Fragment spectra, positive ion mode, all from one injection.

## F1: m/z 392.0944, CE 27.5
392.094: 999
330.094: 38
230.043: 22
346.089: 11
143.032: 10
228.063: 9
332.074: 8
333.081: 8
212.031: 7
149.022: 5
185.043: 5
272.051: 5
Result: Mass differences fit CH2O2 to 346.089, C2H4O2 to 332.074, C6H10O5 to 230.043, C6H12O6 to 212.031.

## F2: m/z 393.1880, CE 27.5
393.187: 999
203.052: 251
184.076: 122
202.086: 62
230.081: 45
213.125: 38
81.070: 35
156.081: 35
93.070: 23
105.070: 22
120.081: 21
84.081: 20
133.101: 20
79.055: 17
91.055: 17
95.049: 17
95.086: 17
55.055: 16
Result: Mass differences fit C6H12O6 to 213.125. Low-mass fragments fit 156.081 C11H10N+, 133.101 C10H13+, 120.081 C8H10N+, 105.070 C8H9+, 95.086 C7H11+, 93.070 C7H9+, 91.055 C7H7+, 84.081 C5H10N+, 81.070 C6H9+, 79.055 C6H7+, 55.055 C4H7+.

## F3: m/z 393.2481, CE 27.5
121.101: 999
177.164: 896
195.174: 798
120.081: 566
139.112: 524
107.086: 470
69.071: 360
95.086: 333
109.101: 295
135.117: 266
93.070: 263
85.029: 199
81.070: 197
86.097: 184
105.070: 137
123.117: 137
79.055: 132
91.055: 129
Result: Low-mass fragments fit 135.117 C10H15+, 123.117 C9H15+, 121.101 C9H13+, 120.081 C8H10N+, 109.101 C8H13+, 107.086 C8H11+, 105.070 C8H9+, 95.086 C7H11+, 93.070 C7H9+, 91.055 C7H7+, 86.097 C5H12N+, 85.029 C4H5O2+, 81.070 C6H9+, 79.055 C6H7+, 69.071 C5H9+. Commonly read as 120.081 (phenylalanine immonium), 86.097 (leucine or isoleucine immonium), though other structures fit.

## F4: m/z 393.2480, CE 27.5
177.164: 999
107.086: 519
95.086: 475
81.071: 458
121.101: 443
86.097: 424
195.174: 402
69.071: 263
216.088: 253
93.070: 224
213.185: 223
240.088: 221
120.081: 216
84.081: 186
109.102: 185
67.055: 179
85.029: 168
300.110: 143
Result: Mass differences fit C6H12O6 to 213.185. Low-mass fragments fit 121.101 C9H13+, 120.081 C8H10N+, 109.102 C8H13+, 107.086 C8H11+, 95.086 C7H11+, 93.070 C7H9+, 86.097 C5H12N+, 85.029 C4H5O2+, 84.081 C5H10N+, 81.071 C6H9+, 69.071 C5H9+, 67.055 C5H7+. Commonly read as 120.081 (phenylalanine immonium), 86.097 (leucine or isoleucine immonium), 84.081 (lysine or pipecolate immonium), though other structures fit.

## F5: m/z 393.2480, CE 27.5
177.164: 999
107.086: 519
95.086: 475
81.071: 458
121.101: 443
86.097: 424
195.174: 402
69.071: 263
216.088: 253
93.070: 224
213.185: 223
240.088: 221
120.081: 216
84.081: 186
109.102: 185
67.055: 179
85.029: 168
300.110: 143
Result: Mass differences fit C6H12O6 to 213.185. Low-mass fragments fit 121.101 C9H13+, 120.081 C8H10N+, 109.102 C8H13+, 107.086 C8H11+, 95.086 C7H11+, 93.070 C7H9+, 86.097 C5H12N+, 85.029 C4H5O2+, 84.081 C5H10N+, 81.071 C6H9+, 69.071 C5H9+, 67.055 C5H7+. Commonly read as 120.081 (phenylalanine immonium), 86.097 (leucine or isoleucine immonium), 84.081 (lysine or pipecolate immonium), though other structures fit.

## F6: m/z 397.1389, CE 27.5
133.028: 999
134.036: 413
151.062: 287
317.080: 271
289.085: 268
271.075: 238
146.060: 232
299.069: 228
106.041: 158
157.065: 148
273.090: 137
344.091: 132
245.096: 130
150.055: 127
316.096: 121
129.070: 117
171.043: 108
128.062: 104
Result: Tentative formulas, best first: C21H21N2O6+ 0.78. Top candidate: [M+H]+ of C21H20N2O6. If C21H21N2O6+: main product ions: 344.091 C21H14NO4+, 317.080 C20H13O4+, 316.096 C20H14NO3+, 299.069 C20H11O3+, 289.085 C19H13O3+, 273.090 C19H13O2+, 271.075 C19H11O2+, 245.096 C18H13O+, 157.065 C11H9O+, 150.055 C8H8NO2+, 146.060 C9H8NO+, 133.028 C8H5O2+, 129.070 C10H9+.

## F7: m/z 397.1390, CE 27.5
231.080: 999 C17H11O+ (loss of C4H10N2O5)
118.065: 361 C8H8N+
302.081: 338 C19H12NO3+ (loss of C2H9NO3)
146.060: 315 C9H8NO+
245.096: 248 C18H13O+ (loss of C3H8N2O5)
362.102: 234 C21H16NO5+ (loss of H2O + NH3)
274.086: 208 C18H12NO2+ (loss of C3H9NO4)
246.091: 203 C17H12NO+ (loss of C4H9NO5)
247.075: 199 C17H11O2+ (loss of C4H10N2O4)
273.090: 174 C19H13O2+ (loss of C2H8N2O4)
133.028: 169 C8H5O2+
233.096: 166 C17H13O+ (loss of C4H8N2O5)
185.060: 158 C12H9O2+
198.055: 136 C12H8NO2+ (loss of C9H13NO4)
344.091: 133 C21H14NO4+ (loss of 2 H2O + NH3)
316.096: 126 C20H14NO3+ (loss of CH7NO3)
249.091: 125 C17H13O2+ (loss of C4H8N2O4)
334.107: 124 C20H16NO4+ (loss of CH5NO2)
Result: Ion C21H21N2O6+, likely [M+H]+ of C21H20N2O6; structure open. Confidence 0.80.

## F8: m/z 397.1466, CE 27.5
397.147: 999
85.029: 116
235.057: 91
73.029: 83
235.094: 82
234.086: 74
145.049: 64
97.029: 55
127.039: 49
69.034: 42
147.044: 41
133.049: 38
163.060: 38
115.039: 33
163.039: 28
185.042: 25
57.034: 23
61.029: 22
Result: Mass differences fit C6H10O5 to 235.094. Low-mass fragments fit 127.039 C6H7O3+, 115.039 C5H7O3+, 97.029 C5H5O2+, 85.029 C4H5O2+, 73.029 C3H5O2+, 69.034 C4H5O+, 61.029 C2H5O2+, 57.034 C3H5O+.

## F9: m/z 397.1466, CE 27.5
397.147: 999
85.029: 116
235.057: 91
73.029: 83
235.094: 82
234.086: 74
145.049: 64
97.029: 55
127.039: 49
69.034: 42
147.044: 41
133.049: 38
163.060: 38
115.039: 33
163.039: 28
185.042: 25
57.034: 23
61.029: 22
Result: Mass differences fit C6H10O5 to 235.094. Low-mass fragments fit 127.039 C6H7O3+, 115.039 C5H7O3+, 97.029 C5H5O2+, 85.029 C4H5O2+, 73.029 C3H5O2+, 69.034 C4H5O+, 61.029 C2H5O2+, 57.034 C3H5O+.

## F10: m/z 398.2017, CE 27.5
85.029: 999 C4H5O2+
73.029: 815 C3H5O2+
97.029: 709 C5H5O2+
145.049: 466 C6H9O4+
133.050: 433 C5H9O4+
115.039: 362 C5H7O3+
69.071: 357 C5H9+
127.039: 342 C6H7O3+
163.060: 325 C6H11O5+
69.034: 314 C4H5O+
57.034: 218 C3H5O+
61.029: 173 C2H5O2+
232.084: 159
259.081: 140
81.034: 97 C5H5O+
55.019: 95 C3H3O+
109.029: 85 C6H5O2+
241.070: 75
Result: [M+NH4]+ of C16H28O10; a weak lead is C=C(C)CCOC1OC(COC2OCC(O)C(O)C2O)C(O)C(O)C1O or something close to it. Likely class: Fatty Acyls. Confidence 0.52.

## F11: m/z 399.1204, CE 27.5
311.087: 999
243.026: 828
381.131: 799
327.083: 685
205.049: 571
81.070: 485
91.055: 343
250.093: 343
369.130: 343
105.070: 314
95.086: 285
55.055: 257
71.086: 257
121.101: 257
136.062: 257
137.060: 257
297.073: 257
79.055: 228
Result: Low-mass fragments fit 121.101 C9H13+, 105.070 C8H9+, 95.086 C7H11+, 91.055 C7H7+, 81.070 C6H9+, 79.055 C6H7+, 71.086 C5H11+. Commonly read as 91.055 (benzyl or tropylium), though other structures fit.

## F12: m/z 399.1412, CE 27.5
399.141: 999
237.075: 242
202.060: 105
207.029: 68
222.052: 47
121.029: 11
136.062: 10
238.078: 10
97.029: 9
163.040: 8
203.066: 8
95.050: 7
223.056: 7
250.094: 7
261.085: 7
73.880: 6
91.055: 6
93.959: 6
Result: No confident match or formula.

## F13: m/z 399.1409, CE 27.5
399.142: 999 C20H24NaO7+ (precursor)
202.060: 82 C10H11NaO3+•
136.062: 13
93.071: 10 C7H9+
81.071: 9 C6H9+
187.038: 9
395.859: 9
250.093: 8
121.101: 7 C9H13+
219.176: 7
332.404: 7
85.065: 6 C5H9O+
97.029: 6 C5H5O2+
100.972: 6
203.067: 6 C10H12NaO3+ (loss of C10H12O4)
74.899: 5
Result: Ion C20H24NaO7+, likely [M+Na]+ of C20H24O7; structure open. Confidence 0.82.
Possible structures for C20H24O7 [M+Na]+ (probability): COc1cc(C(O)C(CO)Oc2ccc(C=CCO)cc2OC)ccc1O, p=0.31; COc1cc(C(O)C(CO)Oc2ccc(C=CCO)cc2CO)ccc1O, p=0.05; CC=Cc1cc(O)c(OC(C)C(O)c2cc(O)c(O)c(OC)c2)c(OC)c1 (in silico), p=0.04; none of these, p=0.60

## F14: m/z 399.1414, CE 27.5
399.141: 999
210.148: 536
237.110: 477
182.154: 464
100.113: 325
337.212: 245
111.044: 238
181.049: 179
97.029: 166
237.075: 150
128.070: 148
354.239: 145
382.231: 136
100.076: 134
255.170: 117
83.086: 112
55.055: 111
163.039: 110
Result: Low-mass fragments fit 111.044 C6H7O2+, 100.113 C6H14N+, 100.076 C5H10NO+, 97.029 C5H5O2+, 83.086 C6H11+, 55.055 C4H7+.

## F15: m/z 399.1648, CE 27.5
131.049: 999 C9H7O+
103.055: 556 C8H7+
163.075: 461 C10H11O2+
85.029: 244 C4H5O2+
148.052: 132 C9H8O2+•
97.029: 97 C5H5O2+
69.034: 92 C4H5O+
57.034: 69 C3H5O+
127.039: 66 C6H7O3+
81.034: 57 C5H5O+
161.060: 43 C10H9O2+
72.081: 39
145.050: 39
109.029: 37
69.079: 34
132.052: 30
136.061: 30
61.029: 26
Result: [M+H-H2O]+ of C19H28O10; a weak lead is COc1cc(C=CCO)ccc1OC(CO)COC1OC(CO)C(O)C(O)C1O or something close to it. Confidence 0.50.
Possible structures for C19H28O10 [M+H-H2O]+ (probability): COc1cc(C=CCO)ccc1OC(CO)COC1OC(CO)C(O)C(O)C1O, p=0.14; COc1cc(C=CCOC(CO)COC2OC(CO)C(O)C(O)C2O)ccc1O, p=0.04; none of these, p=0.82

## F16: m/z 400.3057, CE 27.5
99.081: 999 C6H11O+
71.086: 983 C5H11+
91.055: 959 C7H7+
161.132: 890 C12H17+
70.066: 882
81.070: 874 C6H9+
259.205: 862
67.055: 858 C5H7+
79.055: 753 C6H7+
93.071: 725 C7H9+
69.070: 697 C5H9+
88.076: 632
95.086: 632 C7H11+
55.055: 628 C4H7+
105.070: 568 C8H9+
277.217: 560
132.102: 524
150.113: 487 C6H16NO3+
Result: Ion formula probably C22H42NO5+. Confidence 0.76.

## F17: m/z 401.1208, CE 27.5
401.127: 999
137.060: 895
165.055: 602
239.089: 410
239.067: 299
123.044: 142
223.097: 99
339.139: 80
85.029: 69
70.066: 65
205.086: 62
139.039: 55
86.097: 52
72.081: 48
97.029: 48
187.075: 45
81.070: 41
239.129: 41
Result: Mass differences fit C6H10O5 to 239.067. Low-mass fragments fit 97.029 C5H5O2+, 86.097 C5H12N+, 85.029 C4H5O2+, 72.081 C4H10N+, 70.066 C4H8N+.

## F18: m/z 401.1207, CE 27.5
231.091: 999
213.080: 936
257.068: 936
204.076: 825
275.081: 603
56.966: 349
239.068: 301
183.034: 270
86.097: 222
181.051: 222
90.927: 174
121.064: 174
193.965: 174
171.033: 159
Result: Mass differences fit C6H10O5 to 239.068. Low-mass fragments fit 86.097 C5H12N+. Commonly read as 86.097 (leucine or isoleucine immonium), though other structures fit.

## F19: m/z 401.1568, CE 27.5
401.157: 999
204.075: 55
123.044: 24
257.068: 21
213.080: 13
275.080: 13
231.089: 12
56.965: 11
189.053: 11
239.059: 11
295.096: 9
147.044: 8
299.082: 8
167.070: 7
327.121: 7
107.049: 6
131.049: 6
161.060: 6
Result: Ion formula probably C20H26NaO7+.

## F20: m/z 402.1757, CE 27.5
240.123: 999 C12H18NO4+ (loss of C6H10O5)
126.091: 289 C7H12NO+
124.076: 269 C7H10NO+
85.029: 108 C4H5O2+
148.112: 108 C10H14N+
222.112: 104 C12H16NO3+ (loss of C6H12O6)
97.029: 98 C5H5O2+
176.107: 82 C11H14NO+
69.034: 76 C4H5O+
115.039: 47 C5H7O3+
241.126: 44
72.081: 42 C4H10N+
96.081: 40 C6H10N+
194.118: 39
162.091: 36
69.071: 35
86.097: 34
137.059: 31
Result: Ion C18H28NO9+, likely [M+H]+ of C18H27NO9; structure open. Confidence 0.84.

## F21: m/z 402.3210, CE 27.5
373.091: 999
353.268: 596 C21H37O4+ (loss of CH7NO)
81.071: 582 C6H9+
95.086: 562 C7H11+
71.086: 552 C5H11+
279.232: 479
67.055: 415 C5H7+
99.081: 360 C6H11O+
109.101: 281 C8H13+
147.117: 281 C11H15+
261.221: 281
243.210: 255
121.101: 222 C9H13+
327.085: 218
149.133: 202 C11H17+
88.076: 184
183.029: 179
79.055: 175 C6H7+
Result: Ion formula probably C22H44NO5+. Confidence 0.56.

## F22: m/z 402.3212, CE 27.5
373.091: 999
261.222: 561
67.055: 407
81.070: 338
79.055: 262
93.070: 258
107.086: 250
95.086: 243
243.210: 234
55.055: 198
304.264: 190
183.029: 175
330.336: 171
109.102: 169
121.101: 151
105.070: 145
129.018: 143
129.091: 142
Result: Low-mass fragments fit 121.101 C9H13+, 109.102 C8H13+, 107.086 C8H11+, 105.070 C8H9+, 95.086 C7H11+, 93.070 C7H9+, 81.070 C6H9+, 79.055 C6H7+, 67.055 C5H7+, 55.055 C4H7+.

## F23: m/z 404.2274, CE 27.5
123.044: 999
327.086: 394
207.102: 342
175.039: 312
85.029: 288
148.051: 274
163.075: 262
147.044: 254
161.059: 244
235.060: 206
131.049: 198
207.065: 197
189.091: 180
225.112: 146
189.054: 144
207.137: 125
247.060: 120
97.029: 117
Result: Low-mass fragments fit 97.029 C5H5O2+, 85.029 C4H5O2+.

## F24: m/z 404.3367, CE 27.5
355.285: 999 C21H39O4+ (loss of CH7NO)
374.095: 525
95.086: 317 C7H11+
81.070: 267 C6H9+
71.086: 200 C5H11+
183.029: 161
67.055: 159 C5H7+
155.144: 142 C10H19O+
69.071: 126 C5H9+
57.070: 122 C4H9+
219.171: 118
85.102: 108 C6H13+
117.052: 108
221.165: 105
277.978: 105
93.070: 103 C7H9+
65.020: 100
Result: Ion formula probably C22H46NO5+. Confidence 0.70.

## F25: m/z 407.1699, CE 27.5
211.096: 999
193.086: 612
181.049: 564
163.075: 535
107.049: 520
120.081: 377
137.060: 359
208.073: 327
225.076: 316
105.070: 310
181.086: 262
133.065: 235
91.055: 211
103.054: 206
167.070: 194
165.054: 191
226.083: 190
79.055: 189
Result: Low-mass fragments fit 120.081 C8H10N+, 107.049 C7H7O+, 105.070 C8H9+, 103.054 C8H7+, 91.055 C7H7+, 79.055 C6H7+. Commonly read as 120.081 (phenylalanine immonium), 91.055 (benzyl or tropylium), though other structures fit.

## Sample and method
Species named by the depositors: Clematis chinensis
MS platform: Q Exactive
Study: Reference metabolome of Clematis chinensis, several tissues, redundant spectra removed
